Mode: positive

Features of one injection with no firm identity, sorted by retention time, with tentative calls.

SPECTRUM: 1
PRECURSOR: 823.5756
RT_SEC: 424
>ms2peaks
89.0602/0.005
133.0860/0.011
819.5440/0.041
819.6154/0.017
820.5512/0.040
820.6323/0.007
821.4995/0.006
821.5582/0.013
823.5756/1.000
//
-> Small ions: 133.0860 C6H13O3+, 89.0602 C4H9O2+. Often a marker: 133.0860 (polyethylene glycol unit); isomers are possible.

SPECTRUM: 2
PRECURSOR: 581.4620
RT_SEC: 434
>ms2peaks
85.1007/0.453 [C6H13+]
87.0820/0.304
89.0592/0.605
103.0751/0.315 [C5H11O2+]
113.1338/0.402
133.0859/0.562
177.1129/0.670
178.1139/0.272
183.2103/0.272 [C13H27+]
221.1411/0.254
249.1695/0.330 [C12H25O5+]
271.2625/1.000 [C17H35O2+]
272.2697/0.254
285.2769/0.460
309.2777/0.417 [C20H37O2+]
315.2898/0.304 [C19H39O3+]
316.2892/0.264
329.3030/0.362 [C20H41O3+]
//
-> Tentative composition C31H65O9+. (p = 0.82).
Candidates for C31H64O9 [M+H]+, with the chance of each: CCCCCCCCCCCCOCC(C)OCC(C)OCC(C)OCCOCCOCCOCCOCCO, p=14%; CCCCCCCCCCCCCCCOCCOCCOCCOCCOCCOCCOCCOCCO, p=13%; CCCCCCCCCCCCCCOCC(C)OCCOCCOCCOCCOCCOCCOCCO, p=7%; CCCCCCCCCCCCCOCC(C)OCC(C)OCCOCCOCCOCCOCCOCCO, p=5%; other, p=61%

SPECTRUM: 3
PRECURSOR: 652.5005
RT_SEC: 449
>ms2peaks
89.0589/0.066
133.0856/0.045
309.2791/1.000 [C20H37O2+]
310.2834/0.210
311.2909/0.053
375.2009/0.048
635.4753/0.101
636.4816/0.051
650.4404/0.047
652.5026/0.325 [precursor]
//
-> Tentatively CCCCCCCCC=CCCCCCCCC(=O)OCCOCCOCCOCCOCCOCCOCCOCCO or a related isomer (C34H66O10, [M+NH4]+). Class: Fatty Acyls. (p = 0.58).
Candidates for C34H66O10 [M+NH4]+, with the chance of each: CCCCCCCCC=CCCCCCCCC(=O)OCCOCCOCCOCCOCCOCCOCCOCCO, p=58%; other, p=42%

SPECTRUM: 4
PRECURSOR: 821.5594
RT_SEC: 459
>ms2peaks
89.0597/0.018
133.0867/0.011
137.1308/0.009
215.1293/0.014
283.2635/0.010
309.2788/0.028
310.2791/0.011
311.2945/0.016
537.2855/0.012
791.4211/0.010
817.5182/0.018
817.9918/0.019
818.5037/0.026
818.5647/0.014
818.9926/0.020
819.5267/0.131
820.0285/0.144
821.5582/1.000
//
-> Small ions: 89.0597 C4H9O2+.

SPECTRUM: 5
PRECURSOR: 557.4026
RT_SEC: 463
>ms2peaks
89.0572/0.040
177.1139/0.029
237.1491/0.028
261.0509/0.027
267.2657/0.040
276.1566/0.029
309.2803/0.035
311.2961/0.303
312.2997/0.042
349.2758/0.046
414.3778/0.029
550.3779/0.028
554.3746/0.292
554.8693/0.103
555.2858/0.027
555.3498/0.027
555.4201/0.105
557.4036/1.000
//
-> No annotation.

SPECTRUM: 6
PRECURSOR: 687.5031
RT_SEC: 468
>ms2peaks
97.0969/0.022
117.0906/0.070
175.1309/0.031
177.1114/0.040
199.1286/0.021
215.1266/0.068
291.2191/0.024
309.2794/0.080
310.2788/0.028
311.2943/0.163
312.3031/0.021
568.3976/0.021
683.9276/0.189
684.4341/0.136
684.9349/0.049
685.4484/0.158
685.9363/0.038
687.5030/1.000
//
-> Small ions: 117.0906 C6H13O2+.

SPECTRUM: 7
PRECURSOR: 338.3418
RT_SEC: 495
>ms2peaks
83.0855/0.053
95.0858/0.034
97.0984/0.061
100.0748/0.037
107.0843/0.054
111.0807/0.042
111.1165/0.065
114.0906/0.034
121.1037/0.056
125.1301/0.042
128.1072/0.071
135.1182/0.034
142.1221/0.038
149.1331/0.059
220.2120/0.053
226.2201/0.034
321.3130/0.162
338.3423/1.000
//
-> Ion formula C22H44NO+; adduct and structure open.

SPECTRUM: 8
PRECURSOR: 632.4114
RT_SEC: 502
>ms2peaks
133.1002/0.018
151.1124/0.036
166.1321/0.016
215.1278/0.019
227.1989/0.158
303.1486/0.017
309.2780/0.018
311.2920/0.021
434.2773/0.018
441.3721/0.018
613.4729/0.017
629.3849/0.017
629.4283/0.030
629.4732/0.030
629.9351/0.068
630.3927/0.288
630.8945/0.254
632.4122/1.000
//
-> Small ions: 133.1002 C10H13+.

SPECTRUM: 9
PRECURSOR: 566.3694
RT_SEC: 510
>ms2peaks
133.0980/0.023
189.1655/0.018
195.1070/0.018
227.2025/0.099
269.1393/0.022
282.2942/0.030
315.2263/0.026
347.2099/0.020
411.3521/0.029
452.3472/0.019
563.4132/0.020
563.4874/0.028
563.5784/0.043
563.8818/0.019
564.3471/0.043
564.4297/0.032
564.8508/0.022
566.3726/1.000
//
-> No confident match or formula.

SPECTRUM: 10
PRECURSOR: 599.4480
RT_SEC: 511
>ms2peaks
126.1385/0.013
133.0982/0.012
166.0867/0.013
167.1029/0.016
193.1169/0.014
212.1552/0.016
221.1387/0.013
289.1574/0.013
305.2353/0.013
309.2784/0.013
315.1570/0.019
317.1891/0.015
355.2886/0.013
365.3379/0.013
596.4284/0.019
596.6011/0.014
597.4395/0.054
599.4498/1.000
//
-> Small ions: 166.0867 C9H12NO2+.

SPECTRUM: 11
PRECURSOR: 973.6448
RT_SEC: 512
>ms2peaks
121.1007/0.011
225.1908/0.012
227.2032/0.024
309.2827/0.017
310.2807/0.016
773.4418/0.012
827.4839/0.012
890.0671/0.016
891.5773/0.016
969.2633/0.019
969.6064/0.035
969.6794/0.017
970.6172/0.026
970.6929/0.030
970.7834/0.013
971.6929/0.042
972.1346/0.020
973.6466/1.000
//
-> Small ions: 121.1007 C9H13+.

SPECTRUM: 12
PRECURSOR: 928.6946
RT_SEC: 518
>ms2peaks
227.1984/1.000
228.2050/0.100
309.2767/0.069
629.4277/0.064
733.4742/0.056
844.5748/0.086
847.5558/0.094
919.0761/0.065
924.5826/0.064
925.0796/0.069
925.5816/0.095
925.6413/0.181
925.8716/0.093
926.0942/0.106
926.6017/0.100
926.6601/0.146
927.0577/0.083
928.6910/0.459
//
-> Tentative composition C48H98NO15+. This scan alone may not settle the call.

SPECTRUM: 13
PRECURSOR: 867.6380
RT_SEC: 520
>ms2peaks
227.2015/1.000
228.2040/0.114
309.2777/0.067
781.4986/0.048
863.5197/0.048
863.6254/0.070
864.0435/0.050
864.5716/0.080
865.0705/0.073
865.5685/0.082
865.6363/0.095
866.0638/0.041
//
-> Tentative composition C46H91O14+. Another ion of the same compound would help confirm this.

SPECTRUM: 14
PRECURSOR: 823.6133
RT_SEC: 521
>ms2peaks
108.0871/0.087
117.0895/0.085
175.1336/0.110
204.1546/0.090
227.2009/1.000 [C14H27O2+]
228.2068/0.152
233.1733/0.116 [C12H25O4+]
291.2204/0.149
309.2750/0.083
311.2953/0.063 [C20H39O2+]
349.2536/0.059
737.4905/0.063
819.5948/0.095
820.0435/0.117
820.5205/0.122
820.5884/0.121
821.5986/0.145
822.0574/0.070
//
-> Tentative composition C44H87O13+. (p = 0.59).
Candidates for C44H86O13 [M+H]+, with the chance of each: CCCCCCCCCCCC(=O)OCCOCCOCCOCCOCCOCCOCCOCCOCCOCCOC(=O)CCCCCCCCCCC, p=20%; other, p=80%

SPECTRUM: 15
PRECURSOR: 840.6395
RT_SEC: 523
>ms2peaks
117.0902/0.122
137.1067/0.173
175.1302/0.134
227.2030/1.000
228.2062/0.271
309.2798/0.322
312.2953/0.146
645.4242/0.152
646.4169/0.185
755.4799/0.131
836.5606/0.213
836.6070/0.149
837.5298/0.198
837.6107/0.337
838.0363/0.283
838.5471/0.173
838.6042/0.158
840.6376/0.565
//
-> Tentative composition C44H90NO13+. This scan alone may not settle the call.
